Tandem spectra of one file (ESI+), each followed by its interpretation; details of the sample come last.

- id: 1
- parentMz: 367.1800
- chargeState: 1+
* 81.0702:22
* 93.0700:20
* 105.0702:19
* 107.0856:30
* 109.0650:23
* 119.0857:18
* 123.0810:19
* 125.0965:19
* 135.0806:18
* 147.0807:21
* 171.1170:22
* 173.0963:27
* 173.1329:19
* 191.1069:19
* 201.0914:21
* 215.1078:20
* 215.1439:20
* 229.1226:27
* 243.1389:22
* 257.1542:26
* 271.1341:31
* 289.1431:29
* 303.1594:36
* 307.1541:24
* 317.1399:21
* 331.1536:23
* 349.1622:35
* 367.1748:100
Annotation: Probably not a sample metabolite as such: calcium adduct ion, CaC18H31O5+. Confidence 0.52. RT 393 s.

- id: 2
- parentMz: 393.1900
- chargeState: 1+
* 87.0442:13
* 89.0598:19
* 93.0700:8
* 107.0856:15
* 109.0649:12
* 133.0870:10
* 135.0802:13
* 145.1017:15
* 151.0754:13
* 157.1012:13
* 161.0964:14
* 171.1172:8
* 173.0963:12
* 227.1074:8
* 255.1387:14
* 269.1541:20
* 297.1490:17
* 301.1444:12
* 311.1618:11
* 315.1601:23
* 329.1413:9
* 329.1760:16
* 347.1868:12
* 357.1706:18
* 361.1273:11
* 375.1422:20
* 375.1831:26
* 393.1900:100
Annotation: Ion formula probably C21H29O7+. Confidence 0.71. RT 394 s.
Chance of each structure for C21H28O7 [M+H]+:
COC1=C(C)C2CC(=O)OC3C(O)C4C(C)CC(O)C(=O)C4(C)C(C1=O)C23C 9%
Nothospondin, COC1=C(C)C2CC(=O)OC3CC4C(C)C(O)C(O)C(=O)C4(C)C(C1=O)C32C 7%
other 84%
Peak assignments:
393.1900 C21H29O7+ (precursor)
357.1706 C21H25O5+ (2 H2O lost)
347.1868 C20H27O5+ (CH2O2 lost)
329.1760 C20H25O4+ (CH2O2 + H2O lost)
315.1601 C19H23O4+ (C2H6O3 lost)
301.1444 C18H21O4+ (C3H8O3 lost)
297.1490 C19H21O3+ (C2H8O4 lost)
269.1541 C18H21O2+
255.1387 C17H19O2+
227.1074 C15H15O2+
173.0963 C12H13O+
171.1172 C13H15+
161.0964 C11H13O+
157.1012 C12H13+
151.0754 C9H11O2+
145.1017 C11H13+
135.0802 C9H11O+
133.0870 C6H13O3+
109.0649 C7H9O+
107.0856 C8H11+
93.0700 C7H9+
89.0598 C4H9O2+
87.0442 C4H7O2+

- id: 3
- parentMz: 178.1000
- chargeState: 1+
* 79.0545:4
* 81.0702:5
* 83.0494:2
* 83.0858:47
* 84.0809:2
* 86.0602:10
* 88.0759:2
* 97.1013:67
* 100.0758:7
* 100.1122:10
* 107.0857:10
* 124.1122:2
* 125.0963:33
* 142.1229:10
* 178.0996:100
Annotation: Tentatively 8-chlorooctanamide, NC(=O)CCCCCCCCl (C8H16ClNO, [M+H]+). Class: Fatty Acyls. Confidence 0.64. RT 395 s.
Chance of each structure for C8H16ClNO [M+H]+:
8-chlorooctanamide, NC(=O)CCCCCCCCl 64%
other 36%
Peak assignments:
178.0996 C8H17ClNO+ (precursor)
142.1229 C8H16NO+ (HCl lost)
100.1122 C6H14N+ (C2H3ClO lost)
100.0758 C5H10NO+ (C3H7Cl lost)
97.1013 C7H13+ (CH4ClNO lost)
86.0602 C4H8NO+ (C4H9Cl lost)
83.0858 C6H11+ (C2H6ClNO lost)
81.0702 C6H9+ (C2H8ClNO lost)
79.0545 C6H7+ (C2H10ClNO lost)

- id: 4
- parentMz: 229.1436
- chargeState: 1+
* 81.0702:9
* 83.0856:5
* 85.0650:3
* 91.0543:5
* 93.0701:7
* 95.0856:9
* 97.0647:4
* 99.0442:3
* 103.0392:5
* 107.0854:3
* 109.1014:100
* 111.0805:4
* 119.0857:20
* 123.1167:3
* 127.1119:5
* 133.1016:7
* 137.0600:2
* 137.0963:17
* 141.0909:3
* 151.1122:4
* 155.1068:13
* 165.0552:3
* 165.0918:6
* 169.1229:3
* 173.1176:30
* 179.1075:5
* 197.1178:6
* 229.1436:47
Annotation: Likely formula C12H20O4 ([M+H]+, ion C12H21O4+). Confidence 0.90. RT 398 s.
Peak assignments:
229.1436 C12H21O4+ (precursor)
197.1178 C11H17O3+ (CH4O lost)
179.1075 C11H15O2+ (CH6O2 lost)
173.1176 C9H17O3+ (C3H4O lost)
165.0918 C10H13O2+ (C2H8O2 lost)
155.1068 C9H15O2+ (C3H6O2 lost)
137.0963 C9H13O+ (C3H8O3 lost)
133.1016 C10H13+ (C2H8O4 lost)
127.1119 C8H15O+
119.0857 C9H11+
109.1014 C8H13+
103.0392 C4H7O3+
95.0856 C7H11+
93.0701 C7H9+
91.0543 C7H7+
83.0856 C6H11+
81.0702 C6H9+

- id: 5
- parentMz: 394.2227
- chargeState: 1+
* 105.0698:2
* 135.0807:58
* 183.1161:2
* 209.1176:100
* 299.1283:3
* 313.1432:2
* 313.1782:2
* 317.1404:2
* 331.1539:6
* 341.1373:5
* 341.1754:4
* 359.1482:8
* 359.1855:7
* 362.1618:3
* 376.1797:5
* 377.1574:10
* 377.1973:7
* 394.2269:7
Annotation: Likely Bisphenol A bis(2,3-dihydroxypropyl) ether, CC(C)(c1ccc(OCC(O)CO)cc1)c1ccc(OCC(O)CO)cc1 or a close isomer (C21H28O6, [M+NH4]+). Class: Benzene and substituted derivatives. Confidence 0.88. RT 400 s.
Chance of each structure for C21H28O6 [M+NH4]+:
Bisphenol A bis(2,3-dihydroxypropyl) ether, CC(C)(c1ccc(OCC(O)CO)cc1)c1ccc(OCC(O)CO)cc1 44%
other 56%
Peak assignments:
394.2269 C21H32NO6+ (precursor)
377.1973 C21H29O6+ (NH3 lost)
359.1855 C21H27O5+ (H2O + NH3 lost)
341.1754 C21H25O4+ (2 H2O + NH3 lost)
331.1539 C19H23O5+ (C2H9NO lost)
209.1176 C12H17O3+
135.0807 C9H11O+

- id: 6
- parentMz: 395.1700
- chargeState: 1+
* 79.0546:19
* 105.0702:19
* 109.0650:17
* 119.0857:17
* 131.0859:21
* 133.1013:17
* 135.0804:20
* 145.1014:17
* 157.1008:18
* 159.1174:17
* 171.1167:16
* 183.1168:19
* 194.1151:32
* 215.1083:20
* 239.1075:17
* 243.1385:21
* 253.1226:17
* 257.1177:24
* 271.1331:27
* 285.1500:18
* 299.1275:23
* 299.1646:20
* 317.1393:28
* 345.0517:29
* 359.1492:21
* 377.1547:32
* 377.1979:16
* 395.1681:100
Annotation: Likely formula C20H26O8 ([M+H]+, ion C20H27O8+). Confidence 0.79. RT 402 s.
Chance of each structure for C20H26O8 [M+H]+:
C=C1CC2OC(=O)C(C)C2C(CC(=O)O)(C(=O)OC)C1CCC(C)=CC(=O)O 15%
Glaucarubolone, CC1=CC(=O)C(O)C2(C)C1CC1OC(=O)C(O)C3C(C)C(O)C4(O)OCC13C42 6%
other 79%
Peak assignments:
395.1681 C20H27O8+ (precursor)
359.1492 C20H23O6+ (2 H2O lost)
317.1393 C18H21O5+ (C2H6O3 lost)
299.1646 C19H23O3+ (CH4O5 lost)
299.1275 C18H19O4+ (C2H8O4 lost)
285.1500 C18H21O3+
271.1331 C17H19O3+
257.1177 C16H17O3+
253.1226 C17H17O2+
243.1385 C16H19O2+
183.1168 C14H15+
171.1167 C13H15+
159.1174 C12H15+
157.1008 C12H13+
145.1014 C11H13+
135.0804 C9H11O+
133.1013 C10H13+
131.0859 C10H11+
119.0857 C9H11+
109.0650 C7H9O+
105.0702 C8H9+
79.0546 C6H7+

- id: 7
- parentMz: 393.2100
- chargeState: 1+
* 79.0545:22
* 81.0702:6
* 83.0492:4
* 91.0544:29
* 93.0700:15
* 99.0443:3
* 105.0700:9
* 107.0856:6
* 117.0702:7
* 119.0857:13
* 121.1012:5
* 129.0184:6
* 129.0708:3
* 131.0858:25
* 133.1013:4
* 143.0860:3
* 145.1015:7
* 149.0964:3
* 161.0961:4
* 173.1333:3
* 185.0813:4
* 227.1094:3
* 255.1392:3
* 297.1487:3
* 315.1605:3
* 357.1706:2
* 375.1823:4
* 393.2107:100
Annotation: Likely formula C18H32O9 ([M+H]+, ion C18H33O9+). Class: Carboxylic acids and derivatives. A better scan would help confirm this. Confidence 0.81. RT 403 s.
Peak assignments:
393.2107 C18H33O9+ (precursor)
185.0813 C9H13O4+
173.1333 C13H17+
161.0961 C11H13O+
149.0964 C10H13O+
145.1015 C11H13+
143.0860 C11H11+
133.1013 C10H13+
131.0858 C10H11+
129.0708 C10H9+
129.0184 C5H5O4+
121.1012 C9H13+
119.0857 C9H11+
117.0702 C9H9+
107.0856 C8H11+
105.0700 C8H9+
99.0443 C5H7O2+
93.0700 C7H9+
91.0544 C7H7+
83.0492 C5H7O+
81.0702 C6H9+
79.0545 C6H7+

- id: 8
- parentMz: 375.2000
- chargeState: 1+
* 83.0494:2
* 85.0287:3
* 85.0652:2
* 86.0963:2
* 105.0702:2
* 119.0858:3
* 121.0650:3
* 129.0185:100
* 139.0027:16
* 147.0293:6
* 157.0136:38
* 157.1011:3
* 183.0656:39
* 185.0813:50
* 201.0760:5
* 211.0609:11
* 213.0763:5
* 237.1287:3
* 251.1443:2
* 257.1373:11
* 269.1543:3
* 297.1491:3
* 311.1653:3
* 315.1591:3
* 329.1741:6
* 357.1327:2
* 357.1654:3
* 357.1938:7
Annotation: Likely formula C18H30O8 ([M+H]+, ion C18H31O8+). Class: Carboxylic acids and derivatives. Confidence 0.88. RT 407 s.
Peak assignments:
213.0763 C10H13O5+
201.0760 C9H13O5+
185.0813 C9H13O4+
183.0656 C9H11O4+
157.0136 C6H5O5+
147.0293 C5H7O5+
129.0185 C5H5O4+

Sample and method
Source given for the study: environmental samples
Acquired on: Q Exactive
Extract: solid-phase extraction (PPL)
Setting: coral reef, Moorea
Material: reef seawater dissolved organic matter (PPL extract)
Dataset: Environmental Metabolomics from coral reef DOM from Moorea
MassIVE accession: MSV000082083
